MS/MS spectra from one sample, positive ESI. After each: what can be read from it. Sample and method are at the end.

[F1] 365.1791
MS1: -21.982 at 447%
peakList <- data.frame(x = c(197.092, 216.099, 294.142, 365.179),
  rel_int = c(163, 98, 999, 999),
  label = c("C9H13N2O3+ (C6H13N2NaO2 lost)", "C11H15NNaO2+ (C4H11N3O3 lost)", "C12H21N3NaO4+ (C3H5NO lost)", "C15H26N4NaO5+ precursor"))
Annotation: Ion formula probably C15H26N4NaO5+. Elutes at 6.7 min. Collision energy 50.

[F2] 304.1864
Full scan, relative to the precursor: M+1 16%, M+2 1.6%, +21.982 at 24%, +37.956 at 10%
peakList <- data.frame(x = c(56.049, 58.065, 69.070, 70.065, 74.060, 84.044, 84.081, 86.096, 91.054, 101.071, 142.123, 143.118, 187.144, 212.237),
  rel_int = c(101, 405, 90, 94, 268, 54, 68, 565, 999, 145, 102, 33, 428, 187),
  label = c("C3H6N+", "C3H8N+", "C5H9+", "C4H8N+", "C3H8NO+", "C4H6NO+", "C5H10N+", "C5H12N+", "C7H7+", "C4H9N2O+", "C8H16NO+ (C5H10N2O4 lost)", NA, "C9H19N2O2+ (C4H7NO3 lost)", NA))
Annotation: Tentatively Thr-Ile-Ala, CCC(C)C(NC(=O)C(N)C(C)O)C(=O)NC(C)C(=O)O or a related isomer (C13H25N3O5, [M+H]+). Elutes at 6.7 min. Collision energy 50.
Candidates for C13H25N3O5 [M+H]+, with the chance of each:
Thr-Ile-Ala, CCC(C)C(NC(=O)C(N)C(C)O)C(=O)NC(C)C(=O)O: 61%
Thr-Leu-Ala, CC(C)CC(NC(=O)C(N)C(C)O)C(=O)NC(C)C(=O)O: 4%
Thr-Ala-Ile, CCC(C)C(NC(=O)C(C)NC(=O)C(N)C(C)O)C(=O)O: 3%
something else: 32%

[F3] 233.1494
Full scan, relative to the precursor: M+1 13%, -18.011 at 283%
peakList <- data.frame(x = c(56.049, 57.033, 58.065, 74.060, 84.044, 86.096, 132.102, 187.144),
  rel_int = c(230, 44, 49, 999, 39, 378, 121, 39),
  label = c("C3H6N+ (C7H15NO4 lost)", "C3H5O+ (C7H16N2O3 lost)", "C3H8N+ (C7H13NO4 lost)", "C3H8NO+ (C7H13NO3 lost)", NA, "C5H12N+ (C5H9NO4 lost)", "C6H14NO2+ (C4H7NO2 lost)", NA))
Annotation: Ion C10H21N2O4+, likely [M+H]+ of C10H20N2O4; structure open. Elutes at 6.7 min. Collision energy 50.
Candidates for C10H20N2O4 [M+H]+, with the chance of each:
Threonylleucine, CC(C)CC(NC(=O)C(N)C(C)O)C(=O)O: 30%
Thr-Ile, CCC(C)C(NC(=O)C(N)C(C)O)C(=O)O: 10%
something else: 60%

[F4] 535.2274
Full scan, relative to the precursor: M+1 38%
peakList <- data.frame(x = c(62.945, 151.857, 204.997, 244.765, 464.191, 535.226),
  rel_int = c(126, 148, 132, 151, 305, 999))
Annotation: Tentatively CC(NC(=O)C1CCCN1C(=O)CNC(=O)C(NC(=O)C1CCCN1C(=O)CN)C(C)C)C(=O)O or a related isomer (C22H36N6O7, [M+K]+). Class: Polypeptides. This ion alone may not settle the call. Elutes at 6.7 min. Collision energy 50.

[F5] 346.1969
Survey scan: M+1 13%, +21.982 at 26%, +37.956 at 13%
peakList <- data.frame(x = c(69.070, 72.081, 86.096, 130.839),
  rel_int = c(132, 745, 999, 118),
  label = c("C5H9+", "C4H10N+", "C5H12N+", NA))
Annotation: Tentatively Ile-Val-Asp, CCC(C)C(N)C(=O)NC(C(=O)NC(CC(=O)O)C(=O)O)C(C)C or a related isomer (C15H27N3O6, [M+H]+). Elutes at 6.7 min. Collision energy 50.

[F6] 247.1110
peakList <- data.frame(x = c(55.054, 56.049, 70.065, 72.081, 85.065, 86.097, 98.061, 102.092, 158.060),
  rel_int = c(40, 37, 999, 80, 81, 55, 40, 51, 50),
  label = c(NA, NA, "C4H8N+ (C6H11NO3S lost)", "C4H10N+ (C6H9NO3S lost)", "C5H9O+ (C5H10N2O2S lost)", "C5H12N+ (C5H7NO3S lost)", "C5H8NO+ (C5H11NO2S lost)", "C5H12NO+ (C5H7NO2S lost)", NA))
Annotation: [M+H]+ of C10H18N2O3S; probably Methionylproline, CSCCC(N)C(=O)N1CCCC1C(=O)O or a near isomer. Elutes at 6.7 min. Collision energy 50.
Candidates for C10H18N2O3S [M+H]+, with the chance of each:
Methionylproline, CSCCC(N)C(=O)N1CCCC1C(=O)O: 71%
Prolyl-Methionine, CSCCC(NC(=O)C1CCCN1)C(=O)O: 4%
something else: 25%

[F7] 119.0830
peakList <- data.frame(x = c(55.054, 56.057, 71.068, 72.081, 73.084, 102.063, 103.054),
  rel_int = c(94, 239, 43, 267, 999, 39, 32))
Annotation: Low-mass fragments fit 72.081 C4H10N+, 55.054 C4H7+. The spectrum may be mixed. Elutes at 6.7 min. Collision energy 50.

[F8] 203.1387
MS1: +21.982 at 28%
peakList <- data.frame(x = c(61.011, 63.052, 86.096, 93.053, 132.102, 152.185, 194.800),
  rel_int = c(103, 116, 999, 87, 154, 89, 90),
  label = c(NA, NA, "C5H12N+ (C4H7NO3 lost)", NA, "C6H14NO2+ (C3H5NO lost)", NA, NA))
Annotation: Ion C9H19N2O3+, likely [M+H]+ of C9H18N2O3; structure open. Class: Carboxylic acids and derivatives. Elutes at 6.7 min. Collision energy 50.
Candidates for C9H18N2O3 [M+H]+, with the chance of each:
Ala-Ile, CCC(C)C(NC(=O)C(C)N)C(=O)O: 28%
Ala-Leu, CC(C)CC(NC(=O)C(C)N)C(=O)O: 18%
Leu-ala, CC(C)CC(N)C(=O)NC(C)C(=O)O: 4%
something else: 50%

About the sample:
Source: Escherichia coli
MS platform: Thermo Orbitrap Exploris 240
Sample: treatment: untreated growth control; material: culture supernatant; time: 2 h; strain: clinical isolate; sample source: E coli bacteria medium supernatant
Study: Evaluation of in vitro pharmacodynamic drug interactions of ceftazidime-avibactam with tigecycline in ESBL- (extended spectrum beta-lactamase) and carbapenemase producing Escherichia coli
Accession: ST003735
